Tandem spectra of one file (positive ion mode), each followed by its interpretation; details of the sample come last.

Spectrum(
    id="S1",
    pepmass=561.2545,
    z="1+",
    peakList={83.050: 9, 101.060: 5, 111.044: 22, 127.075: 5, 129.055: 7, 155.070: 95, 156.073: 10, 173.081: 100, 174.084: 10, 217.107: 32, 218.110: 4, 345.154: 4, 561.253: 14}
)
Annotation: Ion formula probably C26H41O13+. Another ion of the same compound would help confirm this. Retention 294 s.
Fragment ions: 83.050 = C5H7O+; 101.060 = C5H9O2+; 111.044 = C6H7O2+; 127.075 = C7H11O2+; 129.055 = C6H9O3+; 173.081 = C8H13O4+; 217.107 = C10H17O5+; 345.154 = C16H25O8+; 561.253 = C26H41O13+ (precursor)

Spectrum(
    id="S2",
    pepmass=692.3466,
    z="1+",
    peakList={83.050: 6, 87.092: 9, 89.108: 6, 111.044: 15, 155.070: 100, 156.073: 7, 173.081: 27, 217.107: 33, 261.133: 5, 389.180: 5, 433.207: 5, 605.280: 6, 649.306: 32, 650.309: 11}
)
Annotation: Ion formula probably C32H54NO15+. Another ion of the same compound would help confirm this. Retention 295 s.
Fragment ions: 83.050 = C5H7O+; 111.044 = C6H7O2+; 173.081 = C8H13O4+; 217.107 = C10H17O5+; 261.133 = C12H21O6+; 389.180 = C18H29O9+; 433.207 = C20H33O10+; 605.280 = C28H45O14+ (C4H9NO lost); 649.306 = C30H49O15+ (C2H5N lost)

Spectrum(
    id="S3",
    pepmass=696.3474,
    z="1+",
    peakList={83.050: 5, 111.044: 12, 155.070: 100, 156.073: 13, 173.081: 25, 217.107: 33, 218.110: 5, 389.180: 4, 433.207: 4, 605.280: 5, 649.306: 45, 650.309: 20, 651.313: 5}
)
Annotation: Ion formula probably C32H55O16+. What was isolated is the M+1 isotope of that ion. Retention 296 s.

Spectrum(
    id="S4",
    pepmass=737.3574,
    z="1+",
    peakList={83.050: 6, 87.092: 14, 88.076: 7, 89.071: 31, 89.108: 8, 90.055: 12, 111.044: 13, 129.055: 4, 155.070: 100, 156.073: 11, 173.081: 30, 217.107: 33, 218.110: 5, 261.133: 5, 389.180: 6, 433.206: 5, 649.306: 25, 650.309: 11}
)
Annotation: Ion formula probably C34H57O17+. Another ion of the same compound would help confirm this. Retention 296 s.
Fragment ions: 83.050 = C5H7O+; 111.044 = C6H7O2+; 129.055 = C6H9O3+; 173.081 = C8H13O4+; 217.107 = C10H17O5+; 261.133 = C12H21O6+; 389.180 = C18H29O9+; 433.206 = C20H33O10+; 649.306 = C30H49O15+ (C4H8O2 lost)

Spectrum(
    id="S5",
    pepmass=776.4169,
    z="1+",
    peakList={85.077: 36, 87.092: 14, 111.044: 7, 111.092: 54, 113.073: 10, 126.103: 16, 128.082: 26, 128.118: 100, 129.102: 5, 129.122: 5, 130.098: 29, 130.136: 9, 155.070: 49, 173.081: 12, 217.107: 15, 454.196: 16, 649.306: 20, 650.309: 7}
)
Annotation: By mass alone: 130.098 C5H12N3O+, 128.118 C6H14N3+, 128.082 C5H10N3O+, 126.103 C6H12N3+, 111.092 C6H11N2+, 111.044 C6H7O2+, 87.092 C4H11N2+, 85.077 C4H9N2+. Retention 297 s.

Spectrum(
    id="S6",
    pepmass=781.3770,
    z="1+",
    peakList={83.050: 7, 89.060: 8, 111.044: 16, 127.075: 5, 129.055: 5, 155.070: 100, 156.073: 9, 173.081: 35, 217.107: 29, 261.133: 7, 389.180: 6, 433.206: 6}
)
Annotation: By mass alone: 89.060 C4H9O2+, 83.050 C5H7O+. Retention 297 s.

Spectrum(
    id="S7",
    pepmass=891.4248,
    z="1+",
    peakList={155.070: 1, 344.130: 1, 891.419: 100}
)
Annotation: Ion formula probably C40H68NaO20+. Another ion of the same compound would help confirm this. Retention 298 s.

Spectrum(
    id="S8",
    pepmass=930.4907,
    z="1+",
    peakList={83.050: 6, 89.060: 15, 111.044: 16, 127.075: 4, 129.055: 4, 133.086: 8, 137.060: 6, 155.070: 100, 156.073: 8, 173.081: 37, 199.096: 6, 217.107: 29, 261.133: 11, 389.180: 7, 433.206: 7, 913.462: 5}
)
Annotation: Ion formula probably C42H76NO21+. Retention 298 s.
Fragment ions: 83.050 = C5H7O+; 89.060 = C4H9O2+; 111.044 = C6H7O2+; 127.075 = C7H11O2+; 129.055 = C6H9O3+; 137.060 = C8H9O2+; 173.081 = C8H13O4+; 199.096 = C10H15O4+; 217.107 = C10H17O5+; 261.133 = C12H21O6+; 389.180 = C18H29O9+; 433.206 = C20H33O10+; 913.462 = C42H73O21+ (NH3 lost)

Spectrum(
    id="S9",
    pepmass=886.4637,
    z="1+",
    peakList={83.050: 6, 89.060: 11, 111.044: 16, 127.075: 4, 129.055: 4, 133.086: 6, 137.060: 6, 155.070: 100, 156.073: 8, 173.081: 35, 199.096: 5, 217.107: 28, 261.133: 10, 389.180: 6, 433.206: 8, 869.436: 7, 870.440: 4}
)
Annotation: Ion formula probably C40H72NO20+. Retention 298 s.
Fragment ions: 83.050 = C5H7O+; 89.060 = C4H9O2+; 111.044 = C6H7O2+; 127.075 = C7H11O2+; 129.055 = C6H9O3+; 137.060 = C8H9O2+; 173.081 = C8H13O4+; 199.096 = C10H15O4+; 217.107 = C10H17O5+; 261.133 = C12H21O6+; 389.180 = C18H29O9+; 433.206 = C20H33O10+; 869.436 = C40H69O20+ (NH3 lost)

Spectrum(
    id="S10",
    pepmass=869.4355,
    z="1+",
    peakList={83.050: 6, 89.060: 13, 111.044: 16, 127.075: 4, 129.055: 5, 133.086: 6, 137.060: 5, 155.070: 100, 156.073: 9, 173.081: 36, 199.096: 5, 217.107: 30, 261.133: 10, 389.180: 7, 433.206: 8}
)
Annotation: Ion formula probably C40H69O20+. Another ion of the same compound would help confirm this. Retention 298 s.
Fragment ions: 83.050 = C5H7O+; 89.060 = C4H9O2+; 111.044 = C6H7O2+; 127.075 = C7H11O2+; 129.055 = C6H9O3+; 137.060 = C8H9O2+; 173.081 = C8H13O4+; 199.096 = C10H15O4+; 217.107 = C10H17O5+; 261.133 = C12H21O6+; 389.180 = C18H29O9+; 433.206 = C20H33O10+

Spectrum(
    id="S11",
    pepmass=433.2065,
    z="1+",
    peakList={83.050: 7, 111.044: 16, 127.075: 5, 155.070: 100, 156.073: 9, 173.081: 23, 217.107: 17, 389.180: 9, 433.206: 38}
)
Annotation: Tentatively 1,4,7,14,17,20-hexaoxacyclohexacosane-8,13,21,26-tetrone, O=C1CCCCC(=O)OCCOCCOC(=O)CCCCC(=O)OCCOCCO1 (C20H32O10, [M+H]+). Likely class: Carboxylic acids and derivatives. Retention 299 s.
Fragment ions: 83.050 = C5H7O+; 111.044 = C6H7O2+; 127.075 = C7H11O2+; 173.081 = C8H13O4+; 217.107 = C10H17O5+; 389.180 = C18H29O9+ (C2H4O lost); 433.206 = C20H33O10+ (precursor)
Structure candidates for C20H32O10 [M+H]+, most likely first: 0.67 1,4,7,14,17,20-hexaoxacyclohexacosane-8,13,21,26-tetrone, O=C1CCCCC(=O)OCCOCCOC(=O)CCCCC(=O)OCCOCCO1; 0.33 not listed

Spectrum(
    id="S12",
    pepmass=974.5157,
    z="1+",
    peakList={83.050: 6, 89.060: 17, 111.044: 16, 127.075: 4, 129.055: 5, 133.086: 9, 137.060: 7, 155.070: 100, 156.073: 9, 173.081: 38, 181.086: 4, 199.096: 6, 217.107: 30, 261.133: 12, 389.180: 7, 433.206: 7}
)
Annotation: Ion formula probably C44H80NO22+. Retention 299 s.
Fragment ions: 83.050 = C5H7O+; 89.060 = C4H9O2+; 111.044 = C6H7O2+; 127.075 = C7H11O2+; 129.055 = C6H9O3+; 137.060 = C8H9O2+; 173.081 = C8H13O4+; 181.086 = C10H13O3+; 199.096 = C10H15O4+; 217.107 = C10H17O5+; 261.133 = C12H21O6+; 389.180 = C18H29O9+; 433.206 = C20H33O10+

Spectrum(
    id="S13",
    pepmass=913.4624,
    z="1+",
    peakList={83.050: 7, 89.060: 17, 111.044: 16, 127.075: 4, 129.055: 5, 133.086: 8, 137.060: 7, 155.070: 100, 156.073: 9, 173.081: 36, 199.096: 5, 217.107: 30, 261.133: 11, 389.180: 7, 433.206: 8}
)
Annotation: By mass alone: 89.060 C4H9O2+, 83.050 C5H7O+. Retention 299 s.

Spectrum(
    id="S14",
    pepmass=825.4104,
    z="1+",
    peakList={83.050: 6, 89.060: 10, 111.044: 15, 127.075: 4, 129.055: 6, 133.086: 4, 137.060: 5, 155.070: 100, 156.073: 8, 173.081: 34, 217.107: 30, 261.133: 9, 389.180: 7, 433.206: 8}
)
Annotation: By mass alone: 89.060 C4H9O2+, 83.050 C5H7O+. Retention 300 s.

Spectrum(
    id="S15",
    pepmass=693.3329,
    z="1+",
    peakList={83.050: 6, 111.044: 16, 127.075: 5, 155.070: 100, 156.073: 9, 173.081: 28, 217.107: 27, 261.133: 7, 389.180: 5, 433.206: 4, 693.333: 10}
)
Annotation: Ion C32H53O16+, likely [M+H]+ of C32H52O16; structure open. Retention 300 s.
Fragment ions: 83.050 = C5H7O+; 111.044 = C6H7O2+; 127.075 = C7H11O2+; 173.081 = C8H13O4+; 217.107 = C10H17O5+; 261.133 = C12H21O6+; 389.180 = C18H29O9+; 433.206 = C20H33O10+; 693.333 = C32H53O16+ (precursor)

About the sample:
Organism: Homo sapiens
Instrument: Q Exactive
Preparation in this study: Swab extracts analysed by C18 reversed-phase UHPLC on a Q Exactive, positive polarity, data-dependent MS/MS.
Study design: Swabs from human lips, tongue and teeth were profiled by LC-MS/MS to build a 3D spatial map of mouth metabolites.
Material: mouth swab
Method: C18 RP-UHPLC, Q Exactive, positive mode
Data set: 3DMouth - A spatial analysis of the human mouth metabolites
